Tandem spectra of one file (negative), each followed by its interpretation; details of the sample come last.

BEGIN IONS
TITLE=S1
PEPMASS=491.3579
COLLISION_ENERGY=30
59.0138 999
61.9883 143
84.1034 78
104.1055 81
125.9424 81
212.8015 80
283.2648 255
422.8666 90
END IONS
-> Ranked ion formulas (unconfirmed): C26H51O8-, score 0.78. Assuming C26H51O8-: peaks explained: 283.2648 C18H35O2-, 59.0138 C2H3O2-. It comes off at 298 s.

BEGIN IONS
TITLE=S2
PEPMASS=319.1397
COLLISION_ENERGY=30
59.0138 999 C2H3O2-
63.5890 207
78.5615 214
100.1142 205
116.8252 193
END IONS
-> Tentative composition C14H23O8-. This scan alone may not settle the call. The spectrum may be mixed. It comes off at 298 s.

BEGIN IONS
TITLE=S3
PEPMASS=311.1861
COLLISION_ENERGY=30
83.0508 760 C5H7O-
223.2063 999 C15H27O-
END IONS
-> The ion is C17H27O5-. This scan alone may not settle the call. The spectrum may be mixed. It comes off at 298 s.

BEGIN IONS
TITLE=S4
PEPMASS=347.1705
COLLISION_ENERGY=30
59.0138 999 C2H3O2-
84.6846 175
87.0092 197 C3H3O3-
268.6734 182
END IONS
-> The ion is C16H27O8-. The spectrum may be mixed. It comes off at 298 s.

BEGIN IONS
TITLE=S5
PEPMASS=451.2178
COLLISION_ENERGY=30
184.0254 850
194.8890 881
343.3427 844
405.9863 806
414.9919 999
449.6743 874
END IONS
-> Tentative composition C20H35O11-. This ion alone may not settle the call. Much of the strong signal is not assigned to this ion. It comes off at 298 s.

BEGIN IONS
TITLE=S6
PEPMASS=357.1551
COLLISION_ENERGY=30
57.0347 270 C3H5O-
59.0140 999 C2H3O2-
87.0090 605 C3H3O3-
93.6192 263
102.2275 230
192.2739 250
END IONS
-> Tentative composition C17H25O8-. The spectrum may be mixed. It comes off at 299 s.

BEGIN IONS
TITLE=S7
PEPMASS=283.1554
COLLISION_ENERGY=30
54.9534 560
59.0137 688 C2H3O2-
83.0501 999 C5H7O-
115.8984 573
179.0713 494 C10H11O3-
283.1571 570 C15H23O5- (precursor)
END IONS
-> The ion is C15H23O5-. This scan alone may not settle the call. The spectrum may be mixed. It comes off at 299 s.

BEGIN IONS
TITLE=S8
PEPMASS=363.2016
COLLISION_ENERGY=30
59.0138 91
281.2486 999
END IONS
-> Tentative composition C17H31O8-. This scan alone may not settle the call. Much of the strong signal is not assigned to this ion. The spectrum may be mixed. It comes off at 299 s.

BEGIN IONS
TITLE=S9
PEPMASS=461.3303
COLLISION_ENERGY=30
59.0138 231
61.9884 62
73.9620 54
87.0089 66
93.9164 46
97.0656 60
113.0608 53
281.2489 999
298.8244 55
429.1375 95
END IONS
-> Ranked ion formulas (unconfirmed): C25H49O5S-, score 0.41. The spectrum may be mixed. It comes off at 300 s.

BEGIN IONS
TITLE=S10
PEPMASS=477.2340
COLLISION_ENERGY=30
59.0139 999 C2H3O2-
61.9882 316
81.8982 311
97.0655 408 C6H9O-
99.0456 351 C5H7O2-
104.8512 304
113.0608 534 C6H9O2-
228.2563 299
454.3166 382
END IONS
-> The ion is C22H37O11-. This scan alone may not settle the call. It comes off at 300 s.

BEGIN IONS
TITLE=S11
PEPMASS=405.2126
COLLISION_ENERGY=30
54.0323 221
59.0140 999 C2H3O2-
113.0611 226 C6H9O2-
124.9893 218
END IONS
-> Tentative composition C19H33O9-. It comes off at 300 s.

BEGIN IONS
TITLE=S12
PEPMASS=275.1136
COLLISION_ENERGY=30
57.0345 541 C3H5O-
59.0139 999 C2H3O2-
99.0456 725 C5H7O2-
143.0714 512 C7H11O3-
223.7729 407
275.1163 496 C12H19O7- (precursor)
END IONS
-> Tentative composition C12H19O7-. The spectrum may be mixed. It comes off at 300 s.

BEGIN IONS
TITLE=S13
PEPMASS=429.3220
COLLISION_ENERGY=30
59.0138 999 C2H3O2-
62.9512 37
126.2229 37
234.3096 32
283.2633 71 C18H35O2-
END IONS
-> Tentative composition C24H45O6-. It comes off at 300 s.

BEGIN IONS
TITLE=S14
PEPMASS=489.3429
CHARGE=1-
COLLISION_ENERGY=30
59.0138 999 C2H3O2-
61.9883 124
106.1273 96
163.0617 195 C6H11O5-
195.7936 92
237.2298 100
283.2655 449
END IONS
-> Tentative composition C26H49O8-. This ion alone may not settle the call. It comes off at 301 s.

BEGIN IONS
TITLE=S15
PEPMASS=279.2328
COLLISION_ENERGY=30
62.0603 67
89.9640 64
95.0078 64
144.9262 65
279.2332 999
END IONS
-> Tentative composition C18H31O2-. This scan alone may not settle the call. It comes off at 301 s.

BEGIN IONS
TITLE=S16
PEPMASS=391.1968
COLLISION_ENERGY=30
59.0140 999 C2H3O2-
81.1151 332
87.0086 411 C3H3O3-
113.0612 398 C6H9O2-
147.1622 291
END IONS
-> Tentative composition C18H31O9-. It comes off at 301 s.

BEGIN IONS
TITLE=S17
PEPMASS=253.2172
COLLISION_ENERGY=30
76.4421 79
146.9653 92
209.1542 547 C13H21O2-
231.6881 80
253.2177 999 C16H29O2- (precursor)
END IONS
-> The ion is C16H29O2-. This scan alone may not settle the call. It comes off at 301 s.

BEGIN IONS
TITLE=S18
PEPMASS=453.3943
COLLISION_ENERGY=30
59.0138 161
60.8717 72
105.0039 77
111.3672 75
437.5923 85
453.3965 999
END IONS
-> Tentative composition C28H53O4-. This scan alone may not settle the call. It comes off at 301 s.

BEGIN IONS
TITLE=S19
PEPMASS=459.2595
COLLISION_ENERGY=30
59.0137 999 C2H3O2-
78.0910 226
97.0661 325 C6H9O-
186.0707 216
281.2486 344 C18H33O2-
315.9355 232
427.1407 362
END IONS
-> Tentative composition C23H39O9-. This scan alone may not settle the call. The spectrum may be mixed. It comes off at 301 s.

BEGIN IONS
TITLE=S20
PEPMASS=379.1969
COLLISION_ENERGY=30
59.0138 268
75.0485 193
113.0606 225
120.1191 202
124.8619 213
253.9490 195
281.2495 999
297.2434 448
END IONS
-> Tentative composition C17H31O9-. This scan alone may not settle the call. Much of the strong signal is not assigned to this ion. It comes off at 301 s.

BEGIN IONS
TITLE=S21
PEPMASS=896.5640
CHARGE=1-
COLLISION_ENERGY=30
168.0431 197 C4H11NO4P-
224.0680 174 C11H12O5-•
279.2325 999 C18H31O2-
293.2133 288
303.2342 638
305.2491 184 C20H33O2-
317.2133 322
END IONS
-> Tentative composition C48H83NO12P-. This scan alone may not settle the call. It comes off at 301 s.

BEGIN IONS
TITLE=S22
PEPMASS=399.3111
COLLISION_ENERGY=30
59.0139 999 C2H3O2-
62.4248 158
79.4508 159
80.6564 162
103.6885 157
END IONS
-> Tentative composition C23H43O5-. This scan alone may not settle the call. The spectrum may be mixed. It comes off at 301 s.

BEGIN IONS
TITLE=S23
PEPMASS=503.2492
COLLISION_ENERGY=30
53.8921 402
59.0139 999 C2H3O2-
67.8822 474
87.0090 801 C3H3O3-
428.7657 429
END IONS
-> Tentative composition C24H39O11-. This ion alone may not settle the call. The spectrum may be mixed. It comes off at 301 s.

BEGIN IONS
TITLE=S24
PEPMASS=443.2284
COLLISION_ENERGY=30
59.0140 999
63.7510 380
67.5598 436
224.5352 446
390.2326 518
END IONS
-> Tentative composition C22H35O9-. This ion alone may not settle the call. Much of the strong signal is not assigned to this ion. The spectrum may be mixed. It comes off at 301 s.

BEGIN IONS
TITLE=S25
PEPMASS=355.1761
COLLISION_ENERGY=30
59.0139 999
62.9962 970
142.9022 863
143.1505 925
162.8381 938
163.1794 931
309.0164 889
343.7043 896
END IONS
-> Tentative composition C18H27O7-. This scan alone may not settle the call. Much of the strong signal is not assigned to this ion. The spectrum may be mixed. It comes off at 302 s.

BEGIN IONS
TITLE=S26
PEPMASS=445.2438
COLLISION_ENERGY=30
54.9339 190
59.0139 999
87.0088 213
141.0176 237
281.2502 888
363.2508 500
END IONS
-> Tentative composition C22H37O9-. This scan alone may not settle the call. The spectrum may be mixed. It comes off at 302 s.

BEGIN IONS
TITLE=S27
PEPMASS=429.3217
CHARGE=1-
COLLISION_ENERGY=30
52.4441 82
52.6128 77
59.0139 999 C2H3O2-
60.0170 85
61.1773 72
73.2625 82
162.3332 73
END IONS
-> Tentative composition C24H45O6-. It comes off at 302 s.

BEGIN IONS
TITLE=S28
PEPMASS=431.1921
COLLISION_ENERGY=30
59.0138 999 C2H3O2-
63.1604 149
87.0090 160 C3H3O3-
97.0662 158 C6H9O-
97.3851 118
169.4732 126
322.5976 133
END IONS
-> Tentative composition C20H31O10-. The spectrum may be mixed. It comes off at 302 s.

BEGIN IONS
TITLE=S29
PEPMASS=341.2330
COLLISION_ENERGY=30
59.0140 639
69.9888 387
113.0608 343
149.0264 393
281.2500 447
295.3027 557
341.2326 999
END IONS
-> Tentative composition C19H33O5-. The spectrum may be mixed. It comes off at 303 s.

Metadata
Instrument: Thermo Orbitrap ID-X Tribrid
Method: negative mode lipidomics, C18
Run type: pooled QC
Sample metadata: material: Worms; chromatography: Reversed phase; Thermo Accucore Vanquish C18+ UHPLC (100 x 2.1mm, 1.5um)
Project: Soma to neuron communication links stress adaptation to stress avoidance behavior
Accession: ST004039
